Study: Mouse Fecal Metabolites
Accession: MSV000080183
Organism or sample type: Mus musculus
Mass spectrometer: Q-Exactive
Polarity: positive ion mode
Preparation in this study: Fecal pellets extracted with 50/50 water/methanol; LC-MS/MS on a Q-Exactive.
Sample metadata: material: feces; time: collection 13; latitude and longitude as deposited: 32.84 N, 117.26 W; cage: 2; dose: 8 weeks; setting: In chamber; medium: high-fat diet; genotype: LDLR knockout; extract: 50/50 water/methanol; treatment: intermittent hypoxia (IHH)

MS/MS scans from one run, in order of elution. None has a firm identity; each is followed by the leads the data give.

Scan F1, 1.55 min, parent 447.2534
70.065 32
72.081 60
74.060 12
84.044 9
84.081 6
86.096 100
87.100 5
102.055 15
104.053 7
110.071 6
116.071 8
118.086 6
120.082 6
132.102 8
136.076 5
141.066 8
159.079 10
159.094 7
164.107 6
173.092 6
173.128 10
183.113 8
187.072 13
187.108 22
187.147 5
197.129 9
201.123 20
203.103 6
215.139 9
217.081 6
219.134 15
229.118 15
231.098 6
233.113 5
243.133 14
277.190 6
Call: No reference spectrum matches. No confident formula. Small ions: 118.086 C5H12NO2+, 116.071 C5H10NO2+, 102.055 C4H8NO2+, 86.096 C5H12N+, 84.081 C5H10N+, 84.044 C4H6NO+, 74.060 C3H8NO+, 72.081 C4H10N+, 70.065 C4H8N+. Possible markers: 86.096 (leucine or isoleucine immonium), 70.065 (proline immonium).

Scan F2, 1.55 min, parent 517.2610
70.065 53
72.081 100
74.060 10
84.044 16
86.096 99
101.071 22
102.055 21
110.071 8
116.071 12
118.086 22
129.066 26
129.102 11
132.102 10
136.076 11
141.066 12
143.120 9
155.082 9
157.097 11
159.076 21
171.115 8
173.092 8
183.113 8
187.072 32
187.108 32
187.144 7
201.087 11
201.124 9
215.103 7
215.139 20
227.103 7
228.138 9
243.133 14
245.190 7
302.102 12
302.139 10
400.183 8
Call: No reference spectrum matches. Ranked ion formulas (unconfirmed): C20H41N2O13+ (96% of fragment height). Small ions: 118.086 C5H12NO2+, 116.071 C5H10NO2+, 102.055 C4H8NO2+, 101.071 C4H9N2O+, 86.096 C5H12N+, 84.044 C4H6NO+, 74.060 C3H8NO+, 72.081 C4H10N+, 70.065 C4H8N+. Possible markers: 86.096 (leucine or isoleucine immonium), 84.044 (glutamate or glutamine fragment), 70.065 (proline immonium).

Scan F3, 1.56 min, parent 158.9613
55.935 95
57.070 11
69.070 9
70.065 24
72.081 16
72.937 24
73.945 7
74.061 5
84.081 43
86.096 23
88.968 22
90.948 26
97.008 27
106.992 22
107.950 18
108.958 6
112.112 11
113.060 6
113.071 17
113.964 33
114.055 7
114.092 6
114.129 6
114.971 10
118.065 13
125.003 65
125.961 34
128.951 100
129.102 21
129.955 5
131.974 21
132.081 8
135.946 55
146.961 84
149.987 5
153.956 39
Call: Likely inorganic or metal-containing ion.

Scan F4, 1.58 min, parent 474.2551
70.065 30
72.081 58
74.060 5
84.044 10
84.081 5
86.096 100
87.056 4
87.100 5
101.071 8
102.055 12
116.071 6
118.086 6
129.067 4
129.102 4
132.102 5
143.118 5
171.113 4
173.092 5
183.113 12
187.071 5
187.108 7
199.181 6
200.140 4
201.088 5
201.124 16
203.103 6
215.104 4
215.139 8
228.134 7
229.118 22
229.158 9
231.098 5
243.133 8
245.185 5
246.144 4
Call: Ion C20H36N5O8+, likely [M+H]+ of C20H35N5O8; structure open. A better scan would help confirm this.
Assigned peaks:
  70.065 C4H8N+
  72.081 C4H10N+
  74.060 C3H8NO+
  84.044 C4H6NO+
  84.081 C5H10N+
  86.096 C5H12N+
  87.056 C3H7N2O+
  101.071 C4H9N2O+
  102.055 C4H8NO2+
  116.071 C5H10NO2+
  118.086 C5H12NO2+
  129.102 C6H13N2O+
  132.102 C6H14NO2+
  143.118 C7H15N2O+
  171.113 C8H15N2O2+
  173.092 C7H13N2O3+
  183.113 C9H15N2O2+
  187.071 C7H11N2O4+
  187.108 C8H15N2O3+
  199.181 C11H23N2O+
  200.140 C9H18N3O2+
  201.088 C8H13N2O4+
  201.124 C9H17N2O3+
  203.103 C8H15N2O4+
  215.104 C9H15N2O4+
  215.139 C10H19N2O3+
  228.134 C10H18N3O3+
  229.118 C10H17N2O4+
  229.158 C16H21O+
  231.098 C9H15N2O5+
  243.133 C11H19N2O4+
  245.185 C12H25N2O3+
  246.144 C10H20N3O4+

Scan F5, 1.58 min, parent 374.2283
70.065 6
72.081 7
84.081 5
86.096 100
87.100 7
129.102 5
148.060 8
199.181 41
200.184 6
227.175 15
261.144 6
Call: Tentatively Ile-Ile-Glu, CCC(C)C(N)C(=O)NC(C(=O)NC(CCC(=O)O)C(=O)O)C(C)CC or a related isomer (C17H31N3O6, [M+H]+).
Chance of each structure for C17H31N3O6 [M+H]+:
  Ile-Ile-Glu, CCC(C)C(N)C(=O)NC(C(=O)NC(CCC(=O)O)C(=O)O)C(C)CC 16%
  Leu-Leu-Glu, CC(C)CC(N)C(=O)NC(CC(C)C)C(=O)NC(CCC(=O)O)C(=O)O 10%
  Ile-Leu-Glu, CCC(C)C(N)C(=O)NC(CC(C)C)C(=O)NC(CCC(=O)O)C(=O)O 7%
  Leu-Ile-Glu, CCC(C)C(NC(=O)C(N)CC(C)C)C(=O)NC(CCC(=O)O)C(=O)O 5%
  something else 62%
Assigned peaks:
  70.065 C4H8N+
  72.081 C4H10N+
  84.081 C5H10N+
  86.096 C5H12N+
  129.102 C6H13N2O+
  148.060 C5H10NO4+
  199.181 C11H23N2O+
  227.175 C12H23N2O2+
  261.144 C11H21N2O5+

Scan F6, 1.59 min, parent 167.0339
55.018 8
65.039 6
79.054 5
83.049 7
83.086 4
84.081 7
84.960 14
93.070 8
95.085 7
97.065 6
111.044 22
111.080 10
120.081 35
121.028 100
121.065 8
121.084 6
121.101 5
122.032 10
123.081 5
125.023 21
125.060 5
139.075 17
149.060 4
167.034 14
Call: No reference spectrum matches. No confident formula. Neutral losses: C2H2O to 125.023, CH2O2 to 121.028. Small ions: 79.054 C6H7+, 65.039 C5H5+, 55.018 C3H3O+.

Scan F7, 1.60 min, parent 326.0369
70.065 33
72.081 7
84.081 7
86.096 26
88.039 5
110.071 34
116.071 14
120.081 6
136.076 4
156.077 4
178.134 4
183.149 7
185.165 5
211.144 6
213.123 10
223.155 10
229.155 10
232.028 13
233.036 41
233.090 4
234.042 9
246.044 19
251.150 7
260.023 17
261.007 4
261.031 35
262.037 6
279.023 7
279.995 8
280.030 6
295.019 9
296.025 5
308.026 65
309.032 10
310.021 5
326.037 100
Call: [M+H]+ of C11H11N5O3S2, probably Urothion, CSc1c(C(O)CO)sc2nc3nc(N)[nH]c(=O)c3nc12. Class: Pteridines and derivatives.
Chance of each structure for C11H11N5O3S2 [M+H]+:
  Urothion, CSc1c(C(O)CO)sc2nc3nc(N)[nH]c(=O)c3nc12 76%
  something else 24%
Assigned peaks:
  70.065 C4H8N+
  88.039 C3H6NO2+
  110.071 C5H8N3+
  120.081 C8H10N+
  136.076 C8H10NO+
  232.028 C9H6N5OS+ loss of C2H6O2S
  233.036 C9H7N5OS+•
  246.044 C10H8N5OS+ loss of CH4O2S
  260.023 C10H6N5O2S+ loss of CH6OS
  261.031 C10H7N5O2S+•
  279.023 C10H9N5OS2+•
  279.995 C9H6N5O2S2+ loss of C2H6O
  280.030 C10H10N5OS2+ loss of CH2O2
  295.019 C10H9N5O2S2+•
  308.026 C11H10N5O2S2+ loss of H2O
  326.037 C11H12N5O3S2+ precursor

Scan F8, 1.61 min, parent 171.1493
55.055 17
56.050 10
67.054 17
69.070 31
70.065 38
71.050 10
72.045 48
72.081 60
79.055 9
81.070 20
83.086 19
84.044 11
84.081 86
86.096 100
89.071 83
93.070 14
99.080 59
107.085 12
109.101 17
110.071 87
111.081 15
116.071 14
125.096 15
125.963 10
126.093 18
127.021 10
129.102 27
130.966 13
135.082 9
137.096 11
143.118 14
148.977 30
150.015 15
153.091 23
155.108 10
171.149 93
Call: Ion C9H19N2O+, likely [M+H]+ of C9H18N2O; structure open.
Assigned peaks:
  55.055 C4H7+
  56.050 C3H6N+
  67.054 C5H7+
  69.070 C5H9+
  70.065 C4H8N+
  71.050 C4H7O+
  72.045 C3H6NO+ loss of C6H13N
  72.081 C4H10N+ loss of C5H9NO
  79.055 C6H7+ loss of C3H12N2O
  81.070 C6H9+ loss of C3H10N2O
  83.086 C6H11+ loss of C3H8N2O
  84.044 C4H6NO+ loss of C5H13N
  84.081 C5H10N+ loss of C4H9NO
  86.096 C5H12N+ loss of C4H7NO
  89.071 C3H9N2O+ loss of C6H10
  93.070 C7H9+ loss of C2H10N2O
  99.080 C6H11O+ loss of C3H8N2
  107.085 C8H11+ loss of CH8N2O
  109.101 C8H13+ loss of CH6N2O
  111.081 C7H11O+ loss of C2H8N2
  125.096 C8H13O+ loss of CH6N2
  129.102 C6H13N2O+ loss of C3H6
  143.118 C7H15N2O+ loss of C2H4
  171.149 C9H19N2O+ precursor

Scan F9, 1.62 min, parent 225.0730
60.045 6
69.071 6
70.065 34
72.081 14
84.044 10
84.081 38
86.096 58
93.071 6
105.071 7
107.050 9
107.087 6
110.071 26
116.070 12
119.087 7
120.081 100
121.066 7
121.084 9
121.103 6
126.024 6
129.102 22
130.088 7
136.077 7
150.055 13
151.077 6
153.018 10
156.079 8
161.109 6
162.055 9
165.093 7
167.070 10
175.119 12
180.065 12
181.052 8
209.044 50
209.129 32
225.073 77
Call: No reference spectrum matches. No confident formula. Small ions: 120.081 C8H10N+, 116.070 C5H10NO2+, 93.071 C7H9+, 84.044 C4H6NO+, 72.081 C4H10N+, 69.071 C5H9+, 60.045 C2H6NO+. Possible markers: 120.081 (phenylalanine immonium).

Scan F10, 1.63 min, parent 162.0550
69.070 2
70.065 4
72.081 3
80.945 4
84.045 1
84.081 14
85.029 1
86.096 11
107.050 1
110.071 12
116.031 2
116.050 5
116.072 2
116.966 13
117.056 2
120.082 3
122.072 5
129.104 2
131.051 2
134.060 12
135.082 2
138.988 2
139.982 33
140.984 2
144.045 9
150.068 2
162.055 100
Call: The ion is C9H8NO2+. A better scan would help confirm this.

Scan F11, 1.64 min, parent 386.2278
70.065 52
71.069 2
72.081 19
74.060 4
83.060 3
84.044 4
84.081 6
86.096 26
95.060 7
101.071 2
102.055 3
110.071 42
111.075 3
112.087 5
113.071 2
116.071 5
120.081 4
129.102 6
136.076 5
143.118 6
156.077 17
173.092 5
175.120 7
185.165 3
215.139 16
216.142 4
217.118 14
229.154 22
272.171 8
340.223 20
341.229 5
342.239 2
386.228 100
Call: Ion C18H32N3O6+, likely [M+H]+ of C18H31N3O6; structure open.
Assigned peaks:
  70.065 C4H8N+
  72.081 C4H10N+
  74.060 C3H8NO+
  83.060 C4H7N2+
  84.044 C4H6NO+
  84.081 C5H10N+
  86.096 C5H12N+
  95.060 C5H7N2+
  101.071 C4H9N2O+
  102.055 C4H8NO2+
  110.071 C5H8N3+
  112.087 C5H10N3+
  113.071 C5H9N2O+
  116.071 C5H10NO2+
  120.081 C8H10N+
  129.102 C6H13N2O+
  136.076 C8H10NO+
  143.118 C7H15N2O+
  156.077 C6H10N3O2+
  173.092 C7H13N2O3+
  185.165 C10H21N2O+
  215.139 C10H19N2O3+
  217.118 C9H17N2O4+
  229.154 C11H21N2O3+
  340.223 C17H30N3O4+ loss of CH2O2
  342.239 C17H32N3O4+ loss of CO2
  386.228 C18H32N3O6+ precursor

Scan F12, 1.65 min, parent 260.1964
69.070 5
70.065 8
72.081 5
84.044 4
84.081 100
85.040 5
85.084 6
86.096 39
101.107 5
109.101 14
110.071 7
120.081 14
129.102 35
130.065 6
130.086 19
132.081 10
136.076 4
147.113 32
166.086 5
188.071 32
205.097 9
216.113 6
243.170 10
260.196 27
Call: Tentatively Lysyl-Isoleucine, CCC(C)C(NC(=O)C(N)CCCCN)C(=O)O or a related isomer (C12H25N3O3, [M+H]+). Class: Carboxylic acids and derivatives.
Chance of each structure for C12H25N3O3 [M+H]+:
  Lysyl-Isoleucine, CCC(C)C(NC(=O)C(N)CCCCN)C(=O)O 7%
  H-Lys-Leu-OH, CC(C)CC(NC(=O)C(N)CCCCN)C(=O)O 3%
  something else 90%
Assigned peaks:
  69.070 C5H9+
  70.065 C4H8N+
  72.081 C4H10N+
  84.044 C4H6NO+
  84.081 C5H10N+
  85.040 C3H5N2O+
  86.096 C5H12N+
  101.107 C5H13N2+
  109.101 C8H13+
  110.071 C5H8N3+
  120.081 C8H10N+
  129.102 C6H13N2O+
  130.065 C9H8N+
  130.086 C6H12NO2+
  132.081 C9H10N+
  136.076 C8H10NO+
  147.113 C6H15N2O2+
  243.170 C12H23N2O3+ loss of NH3
  260.196 C12H26N3O3+ precursor

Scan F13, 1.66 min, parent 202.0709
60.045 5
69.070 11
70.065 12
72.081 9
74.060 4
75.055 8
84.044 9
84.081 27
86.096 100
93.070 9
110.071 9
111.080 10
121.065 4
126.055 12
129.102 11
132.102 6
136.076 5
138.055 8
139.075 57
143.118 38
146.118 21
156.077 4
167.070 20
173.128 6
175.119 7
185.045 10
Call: Best ion formula, uncertain: C8H12NO5+.
Assigned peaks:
  60.045 C2H6NO+
  69.070 C5H9+
  70.065 C4H8N+
  72.081 C4H10N+
  74.060 C3H8NO+
  84.044 C4H6NO+
  84.081 C5H10N+
  86.096 C5H12N+
  93.070 C7H9+
  111.080 C7H11O+ loss of CHNO4
  126.055 C6H8NO2+ loss of C2H4O3
  138.055 C7H8NO2+ loss of CH2O2 + H2O
  185.045 C8H9O5+ loss of NH3

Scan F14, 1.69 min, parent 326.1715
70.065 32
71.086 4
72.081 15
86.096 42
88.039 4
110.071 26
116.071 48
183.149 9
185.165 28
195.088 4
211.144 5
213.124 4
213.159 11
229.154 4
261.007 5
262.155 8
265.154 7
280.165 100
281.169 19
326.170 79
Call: Ion C15H24N3O5+, likely [M+H]+ of C15H23N3O5; structure open.
Assigned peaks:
  70.065 C4H8N+
  71.086 C5H11+
  72.081 C4H10N+
  86.096 C5H12N+
  88.039 C3H6NO2+
  110.071 C5H8N3+
  116.071 C5H10NO2+
  183.149 C10H19N2O+
  185.165 C10H21N2O+
  211.144 C11H19N2O2+
  213.124 C10H17N2O3+
  213.159 C11H21N2O2+
  229.154 C11H21N2O3+ loss of C4H3NO2
  262.155 C14H20N3O2+ loss of CH2O2 + H2O
  265.154 C14H21N2O3+ loss of CH3NO2
  280.165 C14H22N3O3+ loss of CH2O2
  326.170 C15H24N3O5+ precursor

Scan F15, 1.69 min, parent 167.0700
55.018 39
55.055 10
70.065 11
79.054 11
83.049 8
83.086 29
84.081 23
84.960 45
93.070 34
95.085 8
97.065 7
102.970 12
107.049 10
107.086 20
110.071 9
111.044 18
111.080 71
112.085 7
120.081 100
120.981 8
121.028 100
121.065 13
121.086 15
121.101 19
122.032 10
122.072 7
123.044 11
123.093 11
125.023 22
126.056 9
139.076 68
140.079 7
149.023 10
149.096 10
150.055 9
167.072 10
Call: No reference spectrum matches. No confident formula. Neutral losses: CO to 139.076, C3H6 to 125.023, C2H6O to 121.028, C2H2O3 to 93.070. Small ions: 107.086 C8H11+, 95.085 C7H11+, 93.070 C7H9+, 79.054 C6H7+, 55.055 C4H7+, 55.018 C3H3O+.

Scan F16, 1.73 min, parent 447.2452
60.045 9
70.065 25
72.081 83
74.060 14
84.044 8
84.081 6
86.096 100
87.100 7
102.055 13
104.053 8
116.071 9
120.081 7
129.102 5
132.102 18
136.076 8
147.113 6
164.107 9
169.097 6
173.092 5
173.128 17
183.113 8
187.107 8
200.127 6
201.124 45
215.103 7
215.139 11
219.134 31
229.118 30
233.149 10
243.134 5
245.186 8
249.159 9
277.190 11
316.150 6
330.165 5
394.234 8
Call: Best ion formula, uncertain: C19H35N4O8+.
Assigned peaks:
  60.045 C2H6NO+
  70.065 C4H8N+
  72.081 C4H10N+
  74.060 C3H8NO+
  84.044 C4H6NO+
  84.081 C5H10N+
  86.096 C5H12N+
  102.055 C4H8NO2+
  116.071 C5H10NO2+
  120.081 C8H10N+
  129.102 C6H13N2O+
  132.102 C6H14NO2+
  136.076 C8H10NO+
  147.113 C6H15N2O2+
  164.107 C10H14NO+
  169.097 C8H13N2O2+
  173.092 C7H13N2O3+
  173.128 C8H17N2O2+
  183.113 C9H15N2O2+
  187.107 C8H15N2O3+
  201.124 C9H17N2O3+
  215.103 C9H15N2O4+
  215.139 C10H19N2O3+
  219.134 C9H19N2O4+
  229.118 C10H17N2O4+
  233.149 C10H21N2O4+
  243.134 C11H19N2O4+
  245.186 C12H25N2O3+
  249.159 C14H21N2O2+
  277.190 C16H25N2O2+
  316.150 C13H22N3O6+
  330.165 C14H24N3O6+
